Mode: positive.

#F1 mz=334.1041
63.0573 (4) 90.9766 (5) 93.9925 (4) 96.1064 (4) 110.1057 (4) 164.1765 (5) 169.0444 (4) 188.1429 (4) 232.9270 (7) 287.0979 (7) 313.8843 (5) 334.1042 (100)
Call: Ion formula C18H17NNaO4+; adduct and structure open. Another ion of the same compound would help confirm this. Elutes at 3.6 min.

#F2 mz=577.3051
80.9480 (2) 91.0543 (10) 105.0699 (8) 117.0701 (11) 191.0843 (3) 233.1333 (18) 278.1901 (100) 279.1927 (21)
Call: By mass alone: 117.0701 C9H9+, 105.0699 C8H9+, 91.0543 C7H7+. Elutes at 4.3 min.

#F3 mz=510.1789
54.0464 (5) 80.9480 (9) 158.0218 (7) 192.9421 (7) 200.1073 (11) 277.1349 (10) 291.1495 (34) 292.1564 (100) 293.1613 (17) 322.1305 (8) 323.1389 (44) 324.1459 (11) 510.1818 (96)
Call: Formula candidates: C24H32NO9S+ (89% of fragment height). Elutes at 4.4 min.

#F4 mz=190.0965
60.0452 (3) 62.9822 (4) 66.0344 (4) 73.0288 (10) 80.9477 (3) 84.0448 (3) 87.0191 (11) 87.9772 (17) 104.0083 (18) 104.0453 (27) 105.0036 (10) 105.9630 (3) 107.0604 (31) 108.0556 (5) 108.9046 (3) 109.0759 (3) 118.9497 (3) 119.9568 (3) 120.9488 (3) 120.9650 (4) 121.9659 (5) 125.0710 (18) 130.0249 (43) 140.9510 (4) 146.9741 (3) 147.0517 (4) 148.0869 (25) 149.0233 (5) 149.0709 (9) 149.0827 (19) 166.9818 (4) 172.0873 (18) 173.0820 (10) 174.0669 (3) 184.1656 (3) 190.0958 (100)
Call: Mass differences fit H2O to 172.0873, C2H2O to 148.0869. By mass alone: 109.0759 C6H9N2+, 107.0604 C6H7N2+, 84.0448 C4H6NO+, 66.0344 C4H4N+, 60.0452 C2H6NO+. Elutes at 5.2 min.

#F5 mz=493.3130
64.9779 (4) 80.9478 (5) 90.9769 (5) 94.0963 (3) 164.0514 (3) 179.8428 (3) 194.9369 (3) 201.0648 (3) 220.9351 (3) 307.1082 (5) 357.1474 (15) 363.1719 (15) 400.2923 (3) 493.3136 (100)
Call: Ion formula C26H46NaO7+; adduct and structure open. Another ion of the same compound would help confirm this. Elutes at 5.3 min.

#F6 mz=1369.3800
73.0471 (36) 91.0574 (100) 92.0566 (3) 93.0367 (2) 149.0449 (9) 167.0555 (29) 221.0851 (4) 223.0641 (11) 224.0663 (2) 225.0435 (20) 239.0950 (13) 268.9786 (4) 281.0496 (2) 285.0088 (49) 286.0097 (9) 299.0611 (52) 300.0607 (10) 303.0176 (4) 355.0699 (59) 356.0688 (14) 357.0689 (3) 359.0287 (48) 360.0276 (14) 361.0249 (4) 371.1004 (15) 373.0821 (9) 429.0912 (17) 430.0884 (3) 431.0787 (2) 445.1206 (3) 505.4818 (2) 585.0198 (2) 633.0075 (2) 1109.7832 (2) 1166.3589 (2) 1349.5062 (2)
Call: Likely siloxane background ion. Confidence 0.95. Elutes at 5.6 min.

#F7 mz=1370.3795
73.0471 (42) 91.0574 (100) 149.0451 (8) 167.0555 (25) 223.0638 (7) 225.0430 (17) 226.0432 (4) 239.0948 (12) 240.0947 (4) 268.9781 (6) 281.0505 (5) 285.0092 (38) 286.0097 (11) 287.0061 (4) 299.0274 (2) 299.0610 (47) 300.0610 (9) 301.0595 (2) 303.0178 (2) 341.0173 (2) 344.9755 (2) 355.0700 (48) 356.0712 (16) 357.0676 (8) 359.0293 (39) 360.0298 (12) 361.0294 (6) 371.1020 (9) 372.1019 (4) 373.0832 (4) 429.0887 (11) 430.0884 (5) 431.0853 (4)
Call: Likely siloxane background ion. Confidence 0.95. Elutes at 5.6 min.

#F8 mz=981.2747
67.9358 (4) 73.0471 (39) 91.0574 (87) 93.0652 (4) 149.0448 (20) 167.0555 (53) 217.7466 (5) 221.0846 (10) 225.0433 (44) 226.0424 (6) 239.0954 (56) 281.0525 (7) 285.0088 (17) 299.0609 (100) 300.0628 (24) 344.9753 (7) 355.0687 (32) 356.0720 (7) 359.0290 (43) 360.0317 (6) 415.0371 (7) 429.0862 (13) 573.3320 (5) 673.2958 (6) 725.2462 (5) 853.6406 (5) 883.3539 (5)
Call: Likely siloxane background ion. Confidence 0.95. Elutes at 5.8 min.

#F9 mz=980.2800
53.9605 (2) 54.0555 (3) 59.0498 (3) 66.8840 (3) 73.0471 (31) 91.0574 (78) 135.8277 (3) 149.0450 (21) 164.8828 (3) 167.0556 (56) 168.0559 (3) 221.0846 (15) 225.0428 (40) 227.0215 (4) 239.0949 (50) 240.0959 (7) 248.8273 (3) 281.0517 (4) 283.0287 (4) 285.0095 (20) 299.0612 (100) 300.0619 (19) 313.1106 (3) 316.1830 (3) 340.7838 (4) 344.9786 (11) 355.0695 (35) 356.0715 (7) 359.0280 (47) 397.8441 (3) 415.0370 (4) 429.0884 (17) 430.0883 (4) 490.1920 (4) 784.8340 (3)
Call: Likely siloxane background ion. Confidence 0.95. Elutes at 6.1 min.

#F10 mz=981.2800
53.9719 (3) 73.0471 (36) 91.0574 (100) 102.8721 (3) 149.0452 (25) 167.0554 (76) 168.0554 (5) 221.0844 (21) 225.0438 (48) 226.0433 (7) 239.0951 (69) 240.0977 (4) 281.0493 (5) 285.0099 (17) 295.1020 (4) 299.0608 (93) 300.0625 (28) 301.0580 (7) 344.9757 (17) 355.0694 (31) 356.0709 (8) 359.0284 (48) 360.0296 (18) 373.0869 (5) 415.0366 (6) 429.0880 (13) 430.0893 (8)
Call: Likely siloxane background ion. Confidence 0.95. Elutes at 6.3 min.

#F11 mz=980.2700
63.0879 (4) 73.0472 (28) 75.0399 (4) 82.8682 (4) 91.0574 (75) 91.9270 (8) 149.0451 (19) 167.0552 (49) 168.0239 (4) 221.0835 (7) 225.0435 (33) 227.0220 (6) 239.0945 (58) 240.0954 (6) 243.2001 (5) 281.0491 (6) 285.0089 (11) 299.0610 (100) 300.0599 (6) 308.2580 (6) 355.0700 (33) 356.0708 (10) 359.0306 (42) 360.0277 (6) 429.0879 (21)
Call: Likely siloxane background ion. Confidence 0.95. Elutes at 6.5 min.

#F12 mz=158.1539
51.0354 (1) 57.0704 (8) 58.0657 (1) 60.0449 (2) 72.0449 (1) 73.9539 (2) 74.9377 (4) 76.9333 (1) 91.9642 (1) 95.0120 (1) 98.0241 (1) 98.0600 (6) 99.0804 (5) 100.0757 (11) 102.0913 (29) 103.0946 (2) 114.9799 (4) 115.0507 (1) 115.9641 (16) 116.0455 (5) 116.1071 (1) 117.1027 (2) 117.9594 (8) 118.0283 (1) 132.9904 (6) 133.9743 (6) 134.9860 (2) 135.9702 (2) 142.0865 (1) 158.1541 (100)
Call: C9H20NO+; most likely C9H19NO as [M+H]+. No structure assigned. Elutes at 6.7 min.

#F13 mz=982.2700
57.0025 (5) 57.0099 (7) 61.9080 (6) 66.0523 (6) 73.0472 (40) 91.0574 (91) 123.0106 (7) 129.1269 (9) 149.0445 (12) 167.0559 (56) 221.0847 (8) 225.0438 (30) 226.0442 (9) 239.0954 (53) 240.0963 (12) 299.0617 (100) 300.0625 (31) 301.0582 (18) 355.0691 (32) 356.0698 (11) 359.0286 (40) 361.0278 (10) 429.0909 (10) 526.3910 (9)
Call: Likely siloxane background ion. Confidence 0.95. Elutes at 6.8 min.

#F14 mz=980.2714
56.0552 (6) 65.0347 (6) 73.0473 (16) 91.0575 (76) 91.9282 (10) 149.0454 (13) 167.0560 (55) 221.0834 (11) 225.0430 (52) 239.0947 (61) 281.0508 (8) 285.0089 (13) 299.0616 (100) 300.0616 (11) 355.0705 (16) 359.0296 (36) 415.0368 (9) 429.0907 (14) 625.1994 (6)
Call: Likely siloxane background ion. Confidence 0.95. Elutes at 6.8 min.

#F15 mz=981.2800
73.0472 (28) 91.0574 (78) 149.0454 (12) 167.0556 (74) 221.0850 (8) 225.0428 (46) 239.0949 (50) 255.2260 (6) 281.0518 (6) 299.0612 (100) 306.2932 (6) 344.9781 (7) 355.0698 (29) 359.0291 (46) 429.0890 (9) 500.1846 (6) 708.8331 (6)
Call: Likely siloxane background ion. Confidence 0.95. Elutes at 7.1 min.

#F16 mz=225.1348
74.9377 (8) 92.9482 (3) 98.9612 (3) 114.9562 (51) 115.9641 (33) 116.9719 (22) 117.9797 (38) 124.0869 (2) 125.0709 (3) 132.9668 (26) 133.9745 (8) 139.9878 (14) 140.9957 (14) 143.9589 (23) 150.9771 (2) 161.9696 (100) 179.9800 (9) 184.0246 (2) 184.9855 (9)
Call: Tentative composition C10H17N4O2+. Another ion of the same compound would help confirm this. Much of the strong signal is not assigned to this ion. Elutes at 7.5 min.

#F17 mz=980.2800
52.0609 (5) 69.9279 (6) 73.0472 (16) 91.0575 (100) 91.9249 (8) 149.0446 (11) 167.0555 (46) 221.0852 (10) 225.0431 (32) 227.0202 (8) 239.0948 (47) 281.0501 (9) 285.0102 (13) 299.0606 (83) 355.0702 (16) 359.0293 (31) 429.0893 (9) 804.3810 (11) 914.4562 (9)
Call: Likely siloxane background ion. Confidence 0.95. Elutes at 7.5 min.

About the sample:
Mass spectrometer: Q Exactive
Preparation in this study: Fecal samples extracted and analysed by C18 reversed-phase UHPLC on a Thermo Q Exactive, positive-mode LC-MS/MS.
Material: standard mix
Run type: standard
Project: ONR MouseStudy
